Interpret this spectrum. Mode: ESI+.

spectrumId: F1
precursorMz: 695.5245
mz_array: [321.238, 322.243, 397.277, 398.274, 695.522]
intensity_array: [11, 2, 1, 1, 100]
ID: Best ion formula, uncertain: C42H72NaO6+. A better scan would help confirm this. Confidence 0.70. Observed at 9.3 min.

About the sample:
Species: Homo sapiens
Mass spectrometer: maXis
Preparation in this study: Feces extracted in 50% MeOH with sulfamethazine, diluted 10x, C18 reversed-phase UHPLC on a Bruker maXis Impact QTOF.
This injection: material: feces; extract: 50% methanol; treatment: no buffer; clinical group: HIV infection with opioid and methamphetamine addiction; method: C18 RP-UHPLC, Bruker maXis Impact
Data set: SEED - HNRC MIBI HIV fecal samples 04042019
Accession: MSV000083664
